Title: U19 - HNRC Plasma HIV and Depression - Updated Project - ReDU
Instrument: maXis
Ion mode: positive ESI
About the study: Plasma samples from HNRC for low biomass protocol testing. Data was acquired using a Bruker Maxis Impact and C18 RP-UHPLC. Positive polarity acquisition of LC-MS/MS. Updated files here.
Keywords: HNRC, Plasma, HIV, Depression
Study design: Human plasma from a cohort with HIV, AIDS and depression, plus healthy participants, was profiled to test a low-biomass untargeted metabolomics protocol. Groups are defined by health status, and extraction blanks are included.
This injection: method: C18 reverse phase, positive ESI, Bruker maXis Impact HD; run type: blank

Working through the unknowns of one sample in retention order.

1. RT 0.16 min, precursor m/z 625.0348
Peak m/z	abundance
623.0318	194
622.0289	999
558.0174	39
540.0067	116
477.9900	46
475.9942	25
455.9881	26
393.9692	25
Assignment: Likely inorganic or metal-containing ion. This scan alone may not settle the call. Confidence 0.75.

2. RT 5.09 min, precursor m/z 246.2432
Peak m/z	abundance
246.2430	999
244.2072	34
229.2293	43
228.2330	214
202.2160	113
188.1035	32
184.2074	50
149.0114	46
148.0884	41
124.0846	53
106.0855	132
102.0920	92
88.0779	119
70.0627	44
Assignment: The ion is C14H32NO2+. This scan alone may not settle the call. Confidence 0.98.
Peaks: 102.0920 C5H12NO+ (loss of C9H20O) | 106.0855 C4H12NO2+ (loss of C10H20) | 202.2160 C12H28NO+ (loss of C2H4O) | 228.2330 C14H30NO+ (loss of H2O) | 246.2430 C14H32NO2+ precursor
Structure candidates, most likely first: 2-[decyl(2-hydroxyethyl)amino]ethanol, CCCCCCCCCCN(CCO)CCO as [M+H]+ (39%) | Myristic acid, CCCCCCCCCCCCCC(=O)O as [M+NH4]+ (11%) | other (50%)

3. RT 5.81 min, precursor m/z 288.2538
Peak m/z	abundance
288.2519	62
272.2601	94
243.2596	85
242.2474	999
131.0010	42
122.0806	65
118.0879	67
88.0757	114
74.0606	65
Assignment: Tentatively CCCCCCCCCCCCCNC(CO)C(=O)O or a related isomer (C16H33NO3, [M+H]+). Likely class: Carboxylic acids and derivatives. Confidence 0.59.
Peaks: 74.0606 C3H8NO+ | 88.0757 C4H10NO+ | 122.0806 C4H12NO3+ (loss of C12H22) | 242.2474 C15H32NO+ (loss of CH2O2) | 288.2519 C16H34NO3+ precursor
Structure candidates for C16H33NO3 [M+H]+, most likely first: CCCCCCCCCCCCCNC(CO)C(=O)O (59%) | 2-[dodecyl(2-hydroxyethyl)amino]acetic acid, CCCCCCCCCCCCN(CCO)CC(=O)O (14%) | 2-(dodecylamino)-3-hydroxybutanoic acid, CCCCCCCCCCCCNC(C(=O)O)C(C)O (4%) | other (23%)

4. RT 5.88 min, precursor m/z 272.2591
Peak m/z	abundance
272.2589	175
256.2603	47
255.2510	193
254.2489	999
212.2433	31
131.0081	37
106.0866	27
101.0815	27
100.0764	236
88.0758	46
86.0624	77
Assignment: Likely formula C16H33NO2 ([M+H]+, ion C16H34NO2+). Confidence 0.80.
Peaks: 88.0758 C4H10NO+ (loss of C12H24O) | 100.0764 C5H10NO+ (loss of C11H24O) | 254.2489 C16H32NO+ (loss of H2O) | 272.2589 C16H34NO2+ precursor
Structure candidates for C16H33NO2 [M+H]+, most likely first: CCCCCCCCCCCCN1CCOC(O)C1 (in silico) (11%) | other (89%)

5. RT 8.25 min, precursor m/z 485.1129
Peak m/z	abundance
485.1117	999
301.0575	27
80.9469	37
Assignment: The ion is C23H21F3N2NaO3S+. This ion alone may not settle the call.

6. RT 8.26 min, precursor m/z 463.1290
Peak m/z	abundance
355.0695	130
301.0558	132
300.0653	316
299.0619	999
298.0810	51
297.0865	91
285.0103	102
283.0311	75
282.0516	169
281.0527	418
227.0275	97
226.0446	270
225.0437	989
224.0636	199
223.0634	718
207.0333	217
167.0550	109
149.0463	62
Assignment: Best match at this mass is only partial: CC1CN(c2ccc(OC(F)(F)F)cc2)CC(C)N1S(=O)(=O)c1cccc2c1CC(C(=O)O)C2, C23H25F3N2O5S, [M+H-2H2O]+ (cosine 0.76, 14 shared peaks). No formula scored well.

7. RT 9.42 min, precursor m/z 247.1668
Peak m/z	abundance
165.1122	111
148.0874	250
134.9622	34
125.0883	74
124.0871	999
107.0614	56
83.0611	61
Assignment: Best ion formula, uncertain: C12H19N6+. Confidence 0.74.
Peaks: 83.0611 C4H7N2+ (loss of C8H12N4) | 107.0614 C6H7N2+ (loss of C6H12N4) | 124.0871 C6H10N3+ (loss of C6H9N3) | 148.0874 C8H10N3+ (loss of C4H9N3)

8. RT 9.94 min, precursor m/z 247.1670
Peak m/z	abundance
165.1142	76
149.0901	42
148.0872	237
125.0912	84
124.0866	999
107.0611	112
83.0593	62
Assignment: Best ion formula, uncertain: C12H19N6+. Confidence 0.74.
Peaks: 83.0593 C4H7N2+ (loss of C8H12N4) | 107.0611 C6H7N2+ (loss of C6H12N4) | 124.0866 C6H10N3+ (loss of C6H9N3) | 148.0872 C8H10N3+ (loss of C4H9N3) | 165.1142 C8H13N4+ (loss of C4H6N2)

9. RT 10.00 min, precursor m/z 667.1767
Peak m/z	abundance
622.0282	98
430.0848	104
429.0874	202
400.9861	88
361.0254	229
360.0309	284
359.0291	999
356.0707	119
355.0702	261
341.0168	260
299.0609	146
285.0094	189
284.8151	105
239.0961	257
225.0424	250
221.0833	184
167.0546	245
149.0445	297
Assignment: Likely siloxane background ion. Confidence 0.95.

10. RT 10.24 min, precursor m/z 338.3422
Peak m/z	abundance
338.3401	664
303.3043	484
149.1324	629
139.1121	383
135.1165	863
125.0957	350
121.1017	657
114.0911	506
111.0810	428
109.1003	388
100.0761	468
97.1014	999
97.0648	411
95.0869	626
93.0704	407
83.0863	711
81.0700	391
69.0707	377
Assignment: Likely formula C22H43NO ([M+H]+, ion C22H44NO+). Likely class: Fatty Acyls. Confidence 0.96.
Peaks: 69.0707 C5H9+ | 81.0700 C6H9+ | 83.0863 C6H11+ | 93.0704 C7H9+ | 97.0648 C6H9O+ | 97.1014 C7H13+ | 100.0761 C5H10NO+ | 109.1003 C8H13+ | 111.0810 C7H11O+ | 114.0911 C6H12NO+ | 121.1017 C9H13+ | 125.0957 C8H13O+ | 135.1165 C10H15+ | 139.1121 C9H15O+ (loss of C13H29N) | 149.1324 C11H17+ (loss of C11H27NO) | 303.3043 C22H39+ (loss of H2O + NH3) | 338.3401 C22H44NO+ precursor

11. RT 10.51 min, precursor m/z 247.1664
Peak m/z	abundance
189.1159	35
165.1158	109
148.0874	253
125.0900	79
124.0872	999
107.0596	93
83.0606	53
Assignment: Best ion formula, uncertain: C12H19N6+. Confidence 0.74.
Peaks: 83.0606 C4H7N2+ (loss of C8H12N4) | 107.0596 C6H7N2+ (loss of C6H12N4) | 124.0872 C6H10N3+ (loss of C6H9N3) | 148.0874 C8H10N3+ (loss of C4H9N3)

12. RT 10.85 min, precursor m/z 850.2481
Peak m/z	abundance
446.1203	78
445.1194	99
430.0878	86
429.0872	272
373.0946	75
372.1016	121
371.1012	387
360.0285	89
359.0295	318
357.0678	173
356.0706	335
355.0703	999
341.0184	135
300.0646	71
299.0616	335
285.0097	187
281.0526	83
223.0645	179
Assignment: Likely siloxane background ion. Confidence 0.95.

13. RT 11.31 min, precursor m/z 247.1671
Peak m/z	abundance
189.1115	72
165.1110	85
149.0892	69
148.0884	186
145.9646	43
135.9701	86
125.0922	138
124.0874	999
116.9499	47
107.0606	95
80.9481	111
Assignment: Best ion formula, uncertain: C12H19N6+. This ion alone may not settle the call. Confidence 0.86.
Peaks: 107.0606 C6H7N2+ (loss of C6H12N4) | 124.0874 C6H10N3+ (loss of C6H9N3)

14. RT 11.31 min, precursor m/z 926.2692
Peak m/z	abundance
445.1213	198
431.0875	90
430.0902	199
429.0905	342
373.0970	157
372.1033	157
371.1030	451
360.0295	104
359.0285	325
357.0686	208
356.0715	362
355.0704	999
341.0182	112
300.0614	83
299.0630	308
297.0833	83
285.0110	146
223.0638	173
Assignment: Likely siloxane background ion. Confidence 0.95.

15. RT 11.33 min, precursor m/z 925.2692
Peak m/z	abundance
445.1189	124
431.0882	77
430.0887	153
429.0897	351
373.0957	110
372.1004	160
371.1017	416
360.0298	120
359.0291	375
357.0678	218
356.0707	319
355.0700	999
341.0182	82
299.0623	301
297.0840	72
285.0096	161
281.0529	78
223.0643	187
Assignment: Likely siloxane background ion. Confidence 0.95.
